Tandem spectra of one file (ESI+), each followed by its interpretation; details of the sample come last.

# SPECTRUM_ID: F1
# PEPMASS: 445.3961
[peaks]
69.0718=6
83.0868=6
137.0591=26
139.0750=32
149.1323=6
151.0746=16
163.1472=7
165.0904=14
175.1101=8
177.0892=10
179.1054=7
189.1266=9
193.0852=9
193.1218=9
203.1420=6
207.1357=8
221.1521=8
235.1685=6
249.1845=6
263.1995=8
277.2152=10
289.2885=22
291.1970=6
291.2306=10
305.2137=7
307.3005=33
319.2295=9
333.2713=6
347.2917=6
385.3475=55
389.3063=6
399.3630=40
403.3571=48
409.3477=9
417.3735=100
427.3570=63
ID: By mass alone: 163.1472 C12H19+, 149.1323 C11H17+. No confident formula. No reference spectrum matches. Observed at 297 s.

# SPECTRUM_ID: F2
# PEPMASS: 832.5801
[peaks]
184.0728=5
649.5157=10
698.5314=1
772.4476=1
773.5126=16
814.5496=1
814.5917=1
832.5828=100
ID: C46H84NNaO8P+; most likely C46H84NO8P as [M+Na]+. No structure assigned. Likely class: Glycerophospholipids. (p = 0.79). Observed at 304 s.
Peaks:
832.5828 = C46H84NNaO8P+ precursor
773.5126 = C43H75NaO8P+ loss of C3H9N

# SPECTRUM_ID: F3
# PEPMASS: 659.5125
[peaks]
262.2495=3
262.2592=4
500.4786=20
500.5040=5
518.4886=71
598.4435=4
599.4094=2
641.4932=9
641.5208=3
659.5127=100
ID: A weak lead: PE-Cer 34:2;O2, C36H71N2O6P, [M+H]+. (p = 0.51). Observed at 323 s.
Peaks:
659.5127 = C36H72N2O6P+ precursor
518.4886 = C34H64NO2+
500.5040 = C31H66NO3+

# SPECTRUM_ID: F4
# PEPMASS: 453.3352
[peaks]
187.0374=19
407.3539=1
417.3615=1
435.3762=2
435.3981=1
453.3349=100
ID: Ranked ion formulas (unconfirmed): C30H45O3+ (score 0.16, explains 50%). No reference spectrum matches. Observed at 328 s.

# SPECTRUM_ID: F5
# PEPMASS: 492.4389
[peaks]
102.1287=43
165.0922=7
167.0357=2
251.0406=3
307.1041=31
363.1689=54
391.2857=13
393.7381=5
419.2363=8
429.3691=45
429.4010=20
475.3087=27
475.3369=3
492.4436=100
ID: Tentative composition C31H58NO3+. A better scan would help confirm this. Observed at 330 s.

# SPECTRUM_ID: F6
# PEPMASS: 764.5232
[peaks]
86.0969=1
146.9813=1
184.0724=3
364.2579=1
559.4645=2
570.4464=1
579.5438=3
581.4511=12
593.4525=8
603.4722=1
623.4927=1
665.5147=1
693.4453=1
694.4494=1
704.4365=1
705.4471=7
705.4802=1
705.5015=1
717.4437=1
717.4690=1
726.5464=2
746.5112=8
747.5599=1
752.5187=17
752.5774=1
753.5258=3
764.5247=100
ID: Tentative composition C43H75NO8P+. Observed at 338 s.
Peaks:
764.5247 = C43H75NO8P+ precursor
746.5112 = C43H73NO7P+ loss of H2O
705.4802 = C41H70O7P+ loss of C2H5NO
705.4471 = C40H66O8P+ loss of C3H9N
693.4453 = C39H66O8P+ loss of C4H9N
665.5147 = C43H69O5+ loss of H6NO3P
579.5438 = C41H71O+
364.2579 = C18H39NO4P+
184.0724 = C5H15NO4P+
86.0969 = C5H12N+

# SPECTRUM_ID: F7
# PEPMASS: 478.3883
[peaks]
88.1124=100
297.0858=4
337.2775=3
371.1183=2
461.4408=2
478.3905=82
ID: By mass alone: 88.1124 C5H14N+. Ranked ion formulas (unconfirmed): C29H52NO4+ (score 0.41, explains 42%). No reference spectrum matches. Observed at 360 s.

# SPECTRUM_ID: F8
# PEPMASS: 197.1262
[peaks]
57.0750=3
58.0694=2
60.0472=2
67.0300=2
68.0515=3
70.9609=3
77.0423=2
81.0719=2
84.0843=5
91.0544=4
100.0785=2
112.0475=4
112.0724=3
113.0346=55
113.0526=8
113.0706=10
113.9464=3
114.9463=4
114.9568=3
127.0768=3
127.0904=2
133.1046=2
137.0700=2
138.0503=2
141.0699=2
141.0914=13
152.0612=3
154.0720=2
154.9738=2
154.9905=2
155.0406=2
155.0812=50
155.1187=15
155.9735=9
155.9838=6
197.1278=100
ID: By mass alone: 113.0706 C5H9N2O+. No confident formula. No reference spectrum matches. Observed at 372 s.

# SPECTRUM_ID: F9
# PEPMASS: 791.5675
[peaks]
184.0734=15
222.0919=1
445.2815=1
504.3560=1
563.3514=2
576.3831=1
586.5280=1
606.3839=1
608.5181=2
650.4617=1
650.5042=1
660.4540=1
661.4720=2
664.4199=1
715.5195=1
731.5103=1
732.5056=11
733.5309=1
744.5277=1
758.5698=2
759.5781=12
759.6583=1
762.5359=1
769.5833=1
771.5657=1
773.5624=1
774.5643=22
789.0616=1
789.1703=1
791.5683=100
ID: Tentative composition C45H80N2O7P+. This ion alone may not settle the call. (p = 0.53). Observed at 403 s.
Peaks:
791.5683 = C45H80N2O7P+ precursor
774.5643 = C45H79N2O6P+•
773.5624 = C45H78N2O6P+ loss of H2O
733.5309 = C42H74N2O6P+ loss of C3H6O
732.5056 = C43H73O7P+•
563.3514 = C32H52O6P+
222.0919 = C15H12NO+
184.0734 = C5H15NO4P+

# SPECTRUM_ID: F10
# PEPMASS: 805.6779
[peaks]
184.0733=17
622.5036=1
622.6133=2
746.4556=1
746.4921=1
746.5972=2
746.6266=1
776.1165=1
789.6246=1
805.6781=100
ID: A weak lead: SM 40:0;O3, C45H93N2O7P, [M+H]+. A better scan would help confirm this. (p = 0.67). Observed at 449 s.
Peaks:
805.6781 = C45H94N2O7P+ precursor
622.6133 = C40H80NO3+
184.0733 = C5H15NO4P+

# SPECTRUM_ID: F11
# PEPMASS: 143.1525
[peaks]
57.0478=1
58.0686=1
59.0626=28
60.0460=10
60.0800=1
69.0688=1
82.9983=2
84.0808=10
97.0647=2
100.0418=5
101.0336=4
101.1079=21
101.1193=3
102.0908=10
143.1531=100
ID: C8H19N2+; most likely C8H18N2 as [M+H]+. No structure assigned. Observed at 456 s.

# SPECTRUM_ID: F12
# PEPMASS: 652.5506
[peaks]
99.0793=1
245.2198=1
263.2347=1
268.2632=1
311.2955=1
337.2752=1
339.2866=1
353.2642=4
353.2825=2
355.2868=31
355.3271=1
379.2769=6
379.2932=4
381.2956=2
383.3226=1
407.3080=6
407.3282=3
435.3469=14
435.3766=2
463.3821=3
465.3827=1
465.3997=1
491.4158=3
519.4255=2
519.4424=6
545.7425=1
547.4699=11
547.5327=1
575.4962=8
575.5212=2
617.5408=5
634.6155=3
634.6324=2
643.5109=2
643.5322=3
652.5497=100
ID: Tentative composition C39H74NO6+. (p = 0.70). Observed at 482 s.
Peaks:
652.5497 = C39H74NO6+ precursor
575.5212 = C34H71O6+ loss of C5H3N
547.4699 = C35H63O4+
435.3469 = C27H47O4+
355.2868 = C24H37NO+•
353.2825 = C25H37O+
263.2347 = C18H31O+

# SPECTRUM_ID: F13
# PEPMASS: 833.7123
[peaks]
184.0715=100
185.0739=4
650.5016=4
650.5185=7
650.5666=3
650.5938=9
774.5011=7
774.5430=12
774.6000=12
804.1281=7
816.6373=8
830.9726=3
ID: C47H98N2O7P+; most likely C47H97N2O7P as [M+H]+. No structure assigned. A better scan would help confirm this. (p = 0.84). Observed at 483 s.
Peaks:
184.0715 = C5H15NO4P+

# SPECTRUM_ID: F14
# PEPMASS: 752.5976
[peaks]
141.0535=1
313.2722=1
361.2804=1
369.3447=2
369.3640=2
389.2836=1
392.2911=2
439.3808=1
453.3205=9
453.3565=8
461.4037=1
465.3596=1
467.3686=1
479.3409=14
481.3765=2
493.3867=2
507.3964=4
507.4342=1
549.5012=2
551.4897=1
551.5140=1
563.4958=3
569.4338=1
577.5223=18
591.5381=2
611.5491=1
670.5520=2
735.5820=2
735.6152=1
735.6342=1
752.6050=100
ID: Tentative composition C44H82NO8+. (p = 0.59). Observed at 490 s.
Peaks:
752.6050 = C44H82NO8+ precursor
670.5520 = C43H74O5+•
493.3867 = C30H53O5+
467.3686 = C28H51O5+
465.3596 = C28H49O5+
453.3565 = C27H49O5+
453.3205 = C26H45O6+
389.2836 = C28H37O+
313.2722 = C19H37O3+
141.0535 = C7H9O3+

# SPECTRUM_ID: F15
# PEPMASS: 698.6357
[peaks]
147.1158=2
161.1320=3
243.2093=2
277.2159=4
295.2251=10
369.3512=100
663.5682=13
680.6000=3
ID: Ranked ion formulas (unconfirmed): C42H84NO6+ (score 0.33, explains 83%). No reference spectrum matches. Observed at 508 s.

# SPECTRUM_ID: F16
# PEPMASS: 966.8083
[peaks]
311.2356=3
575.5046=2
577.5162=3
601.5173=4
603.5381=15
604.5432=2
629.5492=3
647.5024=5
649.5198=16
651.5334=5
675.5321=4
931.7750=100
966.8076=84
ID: Tentative composition C61H106NO7+. What was isolated is the M+2 isotope of that ion. Observed at 565 s.

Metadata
Species: Homo sapiens
Study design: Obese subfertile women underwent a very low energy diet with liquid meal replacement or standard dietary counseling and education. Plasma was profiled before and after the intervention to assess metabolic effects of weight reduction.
This injection: material: plasma
Data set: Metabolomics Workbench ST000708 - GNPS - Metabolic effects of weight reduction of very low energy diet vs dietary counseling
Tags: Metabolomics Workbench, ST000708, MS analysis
